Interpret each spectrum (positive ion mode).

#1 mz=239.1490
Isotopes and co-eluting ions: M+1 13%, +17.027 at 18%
57.0706,5 = C4H9+ | 81.0703,4 = C6H9+ | 89.0597,100 = C4H9O2+ (*CCOCCO) | 123.9383,4 | 126.0912,6 | 130.0862,4 | 133.0859,35 = C6H13O3+ (*CCOCCOCCO) | 177.1109,5 | 225.7799,4 | 239.1454,5
[M+H]+ of C10H22O6, probably pentaethylene glycol, OCCOCCOCCOCCOCCO. Class: Organooxygen compounds. Observed at 4.8 min. Energy setting: 30.
Structure candidates for C10H22O6 [M+H]+, most likely first: pentaethylene glycol, OCCOCCOCCOCCOCCO 0.89; something else 0.11

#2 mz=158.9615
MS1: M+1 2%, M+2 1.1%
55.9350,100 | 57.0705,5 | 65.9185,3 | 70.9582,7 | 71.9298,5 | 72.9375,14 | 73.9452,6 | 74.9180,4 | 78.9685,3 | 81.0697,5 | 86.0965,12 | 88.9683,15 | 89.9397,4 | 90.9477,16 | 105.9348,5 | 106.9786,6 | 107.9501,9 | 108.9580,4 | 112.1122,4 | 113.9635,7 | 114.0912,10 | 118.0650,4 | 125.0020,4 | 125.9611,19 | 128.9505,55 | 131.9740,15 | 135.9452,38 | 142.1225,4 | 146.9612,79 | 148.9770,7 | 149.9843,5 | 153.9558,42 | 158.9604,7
Likely inorganic or metal-containing ion. Observed at 4.8 min. Energy setting: 30.

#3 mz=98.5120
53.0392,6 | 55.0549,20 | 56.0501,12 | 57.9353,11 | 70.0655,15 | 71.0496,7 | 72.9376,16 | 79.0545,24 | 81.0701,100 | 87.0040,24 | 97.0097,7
No confident formula. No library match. Observed at 4.8 min. Energy setting: 30.

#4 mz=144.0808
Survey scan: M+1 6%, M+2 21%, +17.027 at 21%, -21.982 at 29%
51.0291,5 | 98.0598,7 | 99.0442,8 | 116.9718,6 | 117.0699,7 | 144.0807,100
Tentative composition C10H10N+. This scan alone may not settle the call. Observed at 4.8 min. Energy setting: 30.

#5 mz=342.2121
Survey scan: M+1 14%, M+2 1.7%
69.1033,6 | 70.0657,12 | 72.0811,7 | 84.0812,8 | 86.0968,7 | 87.0443,21 = C4H7O2+ | 89.0598,24 = C4H9O2+ | 103.0390,65 = C4H7O3+ | 108.0445,23 | 109.0763,10 | 110.0722,7 | 127.0869,7 | 131.0698,6 = C6H11O3+ | 133.0860,14 = C6H13O3+ | 134.0599,42 | 147.0650,13 = C6H11O4+ | 150.0545,7 = C8H8NO2+ | 156.0124,9 | 162.0662,9 | 163.0965,7 = C7H15O4+ | 177.1108,7 | 191.0917,19 | 198.0219,98 | 215.0476,7 | 279.1437,71 = C12H23O7+ (C2H9NO lost) | 297.1555,44 = C12H25O8+ (C2H7N lost) | 342.2119,100 = precursor
Composition C14H32NO8+; not identified further. Observed at 4.8 min. Energy setting: 30.

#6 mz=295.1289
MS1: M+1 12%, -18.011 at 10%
70.0660,5 = C4H8N+ | 84.0446,53 = C4H6NO+ | 84.0810,8 = C5H10N+ | 86.0966,27 = C5H12N+ | 102.0547,7 = C4H8NO2+ | 107.0490,60 = C7H7O+ | 120.0808,29 = C8H10N+ | 130.0497,24 = C5H8NO3+ | 131.0493,7 = C9H7O+ | 136.0755,100 = C8H10NO+ | 147.0769,7 = C5H11N2O3+ | 149.0595,29 = C9H9O2+ | 150.0774,36 | 166.0861,43 = C9H12NO2+ | 195.0121,7 | 248.8845,6 | 277.1179,12 = C14H17N2O4+ (H2O lost) | 286.1571,5 | 295.1304,21 = precursor
Likely Glutamylphenylalanine, NC(CCC(=O)NC(Cc1ccccc1)C(=O)O)C(=O)O or a close isomer (C14H18N2O5, [M+H]+). Class: Carboxylic acids and derivatives. Observed at 4.9 min. Energy setting: 30.
Structure candidates for C14H18N2O5 [M+H]+, most likely first: Glutamylphenylalanine, NC(CCC(=O)NC(Cc1ccccc1)C(=O)O)C(=O)O 0.44; NC(CCC(=O)O)C(=O)NC(C=O)Cc1ccc(O)cc1 0.07; NC(CCC(=O)NC(CC(=O)O)c1ccccc1)C(=O)O 0.03; something else 0.46

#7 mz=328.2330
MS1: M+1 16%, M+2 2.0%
84.0807,4 | 86.0965,5 | 89.0596,32 = C4H9O2+ | 98.9841,100 | 103.0389,27 = C4H7O3+ | 103.0753,2 | 114.0663,5 | 116.0702,3 | 133.0858,20 = C6H13O3+ | 134.0892,3 | 147.0652,4 | 174.9925,15 | 176.9892,7 | 177.1119,6 = C8H17O4+ | 250.9998,4 | 252.9977,4 | 283.1747,61 = C12H27O7+ (C2H7N lost) | 284.1774,3 | 293.1231,12 | 311.1336,3 | 328.2330,12 = precursor
Tentative composition C14H34NO7+. Class: Organooxygen compounds. This scan alone may not settle the call. Observed at 4.9 min. Energy setting: 30.

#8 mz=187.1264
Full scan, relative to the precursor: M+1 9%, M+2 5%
55.0548,3 | 55.9349,8 | 59.9907,3 | 83.0857,27 = C6H11+ | 86.0965,2 | 88.0216,100 = C3H6NS+ (C6H13N lost) | 90.9473,2 | 105.0482,5 = C3H9N2S+ (C6H10 lost) | 105.9344,2 | 118.0648,3 | 118.9669,2 | 123.9453,3 | 128.1064,3 | 128.9505,4 | 142.0684,3 | 144.0804,3 | 146.0599,8 | 146.9615,5 | 153.9551,3 | 159.9683,2 | 163.9398,6 | 164.0991,2 | 170.0602,4 | 181.9507,6 | 187.1263,42 = precursor
[M+H]+ of C9H18N2S; a weak lead is 3-cyclohexyl-1,1-dimethylthiourea, CN(C)C(=S)NC1CCCCC1 or something close to it. Observed at 4.9 min. Energy setting: 30.
Structure candidates for C9H18N2S [M+H]+, most likely first: 3-cyclohexyl-1,1-dimethylthiourea, CN(C)C(=S)NC1CCCCC1 0.46; something else 0.54

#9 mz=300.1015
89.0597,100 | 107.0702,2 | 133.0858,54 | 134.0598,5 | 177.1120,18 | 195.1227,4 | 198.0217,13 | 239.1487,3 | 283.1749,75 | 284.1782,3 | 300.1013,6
Low-mass fragments fit 133.0858 C6H13O3+, 89.0597 C4H9O2+. Commonly read as 133.0858 (polyethylene glycol unit), 89.0597 (polyethylene glycol unit), though other structures fit. No confident formula. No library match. The spectrum may be mixed. Observed at 4.9 min. Energy setting: 30.

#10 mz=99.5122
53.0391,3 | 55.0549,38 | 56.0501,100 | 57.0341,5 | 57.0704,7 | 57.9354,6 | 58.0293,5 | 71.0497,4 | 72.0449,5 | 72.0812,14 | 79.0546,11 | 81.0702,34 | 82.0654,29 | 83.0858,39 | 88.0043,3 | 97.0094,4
No confident formula. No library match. The spectrum may be mixed. Observed at 4.9 min. Energy setting: 30.

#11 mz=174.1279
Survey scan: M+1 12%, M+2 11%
87.0441,3 | 88.0213,4 | 98.9841,2 | 118.0649,5 = C8H8N+ (C4H8 lost) | 130.0323,2 | 132.0807,16 = C9H10N+ (C3H6 lost) | 144.0806,2 = C10H10N+ (C2H6 lost) | 145.0878,3 = C10H11N+• | 146.0598,4 | 158.0959,2 = C11H12N+ (CH4 lost) | 159.1042,4 = C11H13N+• | 174.1275,100 = precursor
Tentatively 2,2,4-Trimethyl-1,2-dihydroquinoline, CC1=CC(C)(C)Nc2ccccc21 (C12H15N, [M+H]+). Class: Quinolines and derivatives. Observed at 4.9 min. Energy setting: 30.
Structure candidates for C12H15N [M+H]+, most likely first: 2,2,4-Trimethyl-1,2-dihydroquinoline, CC1=CC(C)(C)Nc2ccccc21 0.65; something else 0.35

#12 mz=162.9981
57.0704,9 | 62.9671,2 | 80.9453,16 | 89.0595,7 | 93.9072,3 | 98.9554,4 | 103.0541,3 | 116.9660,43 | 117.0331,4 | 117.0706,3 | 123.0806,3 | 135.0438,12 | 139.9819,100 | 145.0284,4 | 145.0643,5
Likely inorganic or metal-containing ion. The spectrum may be mixed. Observed at 5.0 min. Energy setting: 30.

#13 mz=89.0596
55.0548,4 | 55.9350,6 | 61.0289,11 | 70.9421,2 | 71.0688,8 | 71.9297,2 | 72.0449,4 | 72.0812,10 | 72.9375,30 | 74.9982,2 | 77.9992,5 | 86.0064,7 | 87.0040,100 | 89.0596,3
Composition C4H9O2+; not identified further. This scan alone may not settle the call. Some main peaks are unassigned, so the spectrum may be mixed. The spectrum may be mixed. Observed at 5.0 min. Energy setting: 30.

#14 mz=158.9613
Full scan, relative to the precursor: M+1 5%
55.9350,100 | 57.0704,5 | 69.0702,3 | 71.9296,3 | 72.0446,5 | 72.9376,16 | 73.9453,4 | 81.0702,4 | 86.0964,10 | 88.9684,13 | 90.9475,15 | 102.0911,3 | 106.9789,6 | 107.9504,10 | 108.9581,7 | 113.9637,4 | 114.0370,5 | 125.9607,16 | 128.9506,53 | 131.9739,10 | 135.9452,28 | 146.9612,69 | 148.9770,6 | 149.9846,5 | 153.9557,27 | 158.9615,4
Likely inorganic or metal-containing ion. Observed at 5.1 min. Energy setting: 30.

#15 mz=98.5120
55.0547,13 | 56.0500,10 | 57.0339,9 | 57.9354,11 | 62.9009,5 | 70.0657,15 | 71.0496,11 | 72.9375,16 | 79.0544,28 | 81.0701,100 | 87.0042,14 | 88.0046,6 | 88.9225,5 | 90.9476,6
No confident formula. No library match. Observed at 5.1 min. Energy setting: 30.

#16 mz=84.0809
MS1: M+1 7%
56.0501,55 = C3H6N+ (C2H4 lost) | 67.0169,6 | 67.0549,7 = C5H7+ (NH3 lost) | 84.0809,100 = precursor
Ion C5H10N+, likely [M+H]+ of C5H9N; structure open. Observed at 5.1 min. Energy setting: 30.
Structure candidates, most likely first: Pentanenitrile, CCCCC#N as [M+H]+ 0.08; Prolinol, OCC1CCCN1 as [M+H-H2O]+ 0.03; something else 0.89

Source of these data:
Mass spectrometer: Thermo Scientific Q Exactive Plus
Accession: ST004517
